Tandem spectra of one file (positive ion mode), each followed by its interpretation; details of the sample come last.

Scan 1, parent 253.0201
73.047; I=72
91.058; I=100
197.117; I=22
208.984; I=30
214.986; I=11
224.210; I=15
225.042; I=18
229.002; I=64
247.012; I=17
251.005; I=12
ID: Likely iron adduct ion: FeC7H17O4S+. Confidence 0.92. Retention time: 16.5 min.

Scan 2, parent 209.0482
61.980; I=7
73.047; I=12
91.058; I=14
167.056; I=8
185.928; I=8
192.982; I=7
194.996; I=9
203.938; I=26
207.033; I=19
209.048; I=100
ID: Likely siloxane background ion. A better scan would help confirm this. Confidence 0.93. Retention time: 16.5 min.

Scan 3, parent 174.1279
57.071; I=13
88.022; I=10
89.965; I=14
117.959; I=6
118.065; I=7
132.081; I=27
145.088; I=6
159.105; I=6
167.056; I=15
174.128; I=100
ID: Neutral losses: C3H6 to 132.081, C4H8 to 118.065. Fragment formulas: 132.081 C9H10N+, 118.065 C8H8N+, 57.071 C4H9+. The ion is C12H16N+. Retention time: 16.1 min.

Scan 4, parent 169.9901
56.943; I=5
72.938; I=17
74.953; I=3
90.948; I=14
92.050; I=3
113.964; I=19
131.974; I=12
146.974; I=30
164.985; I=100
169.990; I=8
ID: Likely inorganic or metal-containing ion. Confidence 0.80. Retention time: 16.5 min.

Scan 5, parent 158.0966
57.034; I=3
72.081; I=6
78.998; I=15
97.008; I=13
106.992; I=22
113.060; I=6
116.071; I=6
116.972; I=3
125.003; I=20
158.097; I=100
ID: No formula scored well. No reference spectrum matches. Retention time: 16.1 min.

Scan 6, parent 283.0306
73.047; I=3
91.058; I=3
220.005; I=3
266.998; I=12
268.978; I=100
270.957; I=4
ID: Likely inorganic or metal-containing ion. Confidence 0.80. Retention time: 16.4 min.

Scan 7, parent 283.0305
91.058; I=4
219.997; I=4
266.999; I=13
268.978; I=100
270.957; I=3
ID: Likely inorganic or metal-containing ion. Confidence 0.80. Retention time: 16.2 min.

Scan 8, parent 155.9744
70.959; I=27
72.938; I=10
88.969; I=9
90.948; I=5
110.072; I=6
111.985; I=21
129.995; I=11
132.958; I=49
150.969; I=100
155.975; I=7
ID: Likely inorganic or metal-containing ion. Confidence 0.80. Retention time: 16.5 min.

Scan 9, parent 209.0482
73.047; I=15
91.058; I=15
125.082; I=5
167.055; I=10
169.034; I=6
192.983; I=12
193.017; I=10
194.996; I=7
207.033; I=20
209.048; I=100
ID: Likely metal adduct ion. Confidence 0.97. Retention time: 16.1 min.

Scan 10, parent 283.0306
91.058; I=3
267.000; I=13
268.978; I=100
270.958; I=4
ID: Likely inorganic or metal-containing ion. Confidence 0.80. Retention time: 16.5 min.

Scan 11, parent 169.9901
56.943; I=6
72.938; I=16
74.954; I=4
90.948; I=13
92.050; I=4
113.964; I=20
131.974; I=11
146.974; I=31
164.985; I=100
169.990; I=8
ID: Likely inorganic or metal-containing ion. Confidence 0.80. Retention time: 16.3 min.

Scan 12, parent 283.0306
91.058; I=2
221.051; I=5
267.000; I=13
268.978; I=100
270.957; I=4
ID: Likely inorganic or metal-containing ion. Confidence 0.80. Retention time: 16.3 min.

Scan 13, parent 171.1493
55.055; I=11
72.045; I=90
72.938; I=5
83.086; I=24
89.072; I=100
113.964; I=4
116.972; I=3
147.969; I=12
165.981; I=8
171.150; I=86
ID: Assigned ions: 89.072 C3H9N2O+, 72.045 C3H6NO+. Ion C9H19N2O+, likely [M+H]+ of C9H18N2O; structure open. Confidence 0.89. Retention time: 16.2 min.
Ranked candidates for C9H18N2O [M+H]+: 0.14 3-Cyclohexyl-1,1-dimethylurea, CN(C)C(=O)NC1CCCCC1 | 0.86 something else

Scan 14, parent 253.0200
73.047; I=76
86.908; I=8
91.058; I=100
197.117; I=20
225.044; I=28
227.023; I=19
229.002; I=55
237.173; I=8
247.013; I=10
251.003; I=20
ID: Likely iron adduct ion: FeC7H17O4S+. Confidence 0.92. Retention time: 16.1 min.

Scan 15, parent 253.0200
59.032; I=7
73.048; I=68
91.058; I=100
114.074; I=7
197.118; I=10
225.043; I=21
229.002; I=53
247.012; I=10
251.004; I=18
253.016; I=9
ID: Likely iron adduct ion: FeC7H17O4S+. Confidence 0.92. Retention time: 16.6 min.

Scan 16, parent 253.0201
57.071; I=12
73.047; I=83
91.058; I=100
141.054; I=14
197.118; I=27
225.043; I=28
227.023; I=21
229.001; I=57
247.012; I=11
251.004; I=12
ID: Likely iron adduct ion: FeC7H17O4S+. Confidence 0.92. Retention time: 16.3 min.

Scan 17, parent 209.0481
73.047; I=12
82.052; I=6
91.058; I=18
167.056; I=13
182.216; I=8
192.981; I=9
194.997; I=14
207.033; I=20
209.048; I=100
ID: Likely siloxane background ion. Confidence 0.95. Retention time: 16.2 min.

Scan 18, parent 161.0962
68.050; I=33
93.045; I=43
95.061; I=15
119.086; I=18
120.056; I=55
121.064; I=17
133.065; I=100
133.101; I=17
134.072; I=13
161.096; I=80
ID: Neutral losses: CO to 133.101, C2H4 to 133.065, C2H2O to 119.086. Best ion formula, uncertain: C11H13O+. Retention time: 16.6 min.

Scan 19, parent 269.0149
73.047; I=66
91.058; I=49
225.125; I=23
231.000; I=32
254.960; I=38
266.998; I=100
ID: Likely siloxane background ion. A better scan would help confirm this. Confidence 0.93. Retention time: 16.2 min.

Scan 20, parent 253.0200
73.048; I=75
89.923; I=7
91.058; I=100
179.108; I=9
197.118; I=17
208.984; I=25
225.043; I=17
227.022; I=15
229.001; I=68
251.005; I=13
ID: Likely iron adduct ion: FeC7H17O4S+. Confidence 0.92. Retention time: 16.4 min.

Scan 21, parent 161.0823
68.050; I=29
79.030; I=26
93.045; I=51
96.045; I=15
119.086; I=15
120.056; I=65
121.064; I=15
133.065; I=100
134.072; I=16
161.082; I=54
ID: Neutral losses: HCN to 134.072. The ion is C8H9N4+. Confidence 1.00. Retention time: 16.0 min.

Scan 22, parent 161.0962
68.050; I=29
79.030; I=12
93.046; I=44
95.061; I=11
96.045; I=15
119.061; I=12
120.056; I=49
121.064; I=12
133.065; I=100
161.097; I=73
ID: Neutral losses: C2H4 to 133.065. Best ion formula, uncertain: C11H13O+. Retention time: 16.3 min.

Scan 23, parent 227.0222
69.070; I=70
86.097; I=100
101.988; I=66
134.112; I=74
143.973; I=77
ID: Likely inorganic or metal-containing ion. A better scan would help confirm this. Confidence 0.78. Retention time: 16.2 min.

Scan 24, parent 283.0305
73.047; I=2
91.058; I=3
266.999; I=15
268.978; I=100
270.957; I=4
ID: Likely inorganic or metal-containing ion. Confidence 0.80. Retention time: 16.1 min.

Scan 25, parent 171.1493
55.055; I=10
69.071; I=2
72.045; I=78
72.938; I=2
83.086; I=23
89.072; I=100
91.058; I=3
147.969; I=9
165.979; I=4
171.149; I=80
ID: Assigned ions: 89.072 C3H9N2O+, 72.045 C3H6NO+. Ion C9H19N2O+, likely [M+H]+ of C9H18N2O; structure open. Confidence 0.89. Retention time: 16.1 min.
Ranked candidates for C9H18N2O [M+H]+: 0.14 3-Cyclohexyl-1,1-dimethylurea, CN(C)C(=O)NC1CCCCC1 | 0.86 something else

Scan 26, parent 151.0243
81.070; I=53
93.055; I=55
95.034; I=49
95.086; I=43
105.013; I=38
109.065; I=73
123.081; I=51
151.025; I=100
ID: Likely inorganic or metal-containing ion. A better scan would help confirm this. Confidence 0.71. Retention time: 16.1 min.

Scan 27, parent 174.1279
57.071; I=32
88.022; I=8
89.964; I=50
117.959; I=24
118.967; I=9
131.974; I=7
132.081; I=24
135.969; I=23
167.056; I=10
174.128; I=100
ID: Neutral losses: C3H6 to 132.081. The ion is C12H16N+. Retention time: 16.5 min.

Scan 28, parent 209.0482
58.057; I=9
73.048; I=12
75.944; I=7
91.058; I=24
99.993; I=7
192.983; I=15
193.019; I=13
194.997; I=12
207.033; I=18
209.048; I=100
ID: Likely siloxane background ion. Confidence 0.95. Retention time: 16.3 min.

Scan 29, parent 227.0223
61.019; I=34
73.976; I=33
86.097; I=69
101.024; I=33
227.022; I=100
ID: Likely inorganic or metal-containing ion. A better scan would help confirm this. Confidence 0.78. Retention time: 16.1 min.

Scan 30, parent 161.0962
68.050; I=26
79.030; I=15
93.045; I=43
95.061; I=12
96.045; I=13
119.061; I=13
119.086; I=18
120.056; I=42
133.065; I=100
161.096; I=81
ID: Neutral losses: C2H4 to 133.065, C2H2O to 119.086. Best ion formula, uncertain: C11H13O+. Retention time: 16.1 min.

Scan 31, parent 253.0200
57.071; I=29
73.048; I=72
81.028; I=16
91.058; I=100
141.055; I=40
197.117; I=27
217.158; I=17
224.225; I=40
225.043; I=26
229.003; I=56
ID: Likely iron adduct ion: FeC7H17O4S+. Confidence 0.92. Retention time: 16.0 min.

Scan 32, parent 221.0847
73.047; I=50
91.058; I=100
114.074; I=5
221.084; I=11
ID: Likely metal adduct ion. A better scan would help confirm this. Confidence 0.95. Retention time: 16.5 min.

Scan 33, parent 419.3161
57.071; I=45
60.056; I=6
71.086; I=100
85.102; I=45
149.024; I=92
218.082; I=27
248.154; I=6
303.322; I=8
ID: Small ions: 85.102 C6H13+, 71.086 C5H11+, 57.071 C4H9+. Candidate ion formulas, none certain: C26H43O4+, score 0.88. Top candidate: [M+H]+ of C26H42O4. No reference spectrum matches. Retention time: 16.3 min.

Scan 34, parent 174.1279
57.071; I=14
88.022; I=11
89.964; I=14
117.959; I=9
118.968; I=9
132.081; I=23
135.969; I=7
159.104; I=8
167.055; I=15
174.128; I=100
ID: Neutral losses: C3H6 to 132.081. The ion is C12H16N+. Retention time: 16.2 min.

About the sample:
Acquired on: Q Exactive HF
Run type: pooled QC
Study: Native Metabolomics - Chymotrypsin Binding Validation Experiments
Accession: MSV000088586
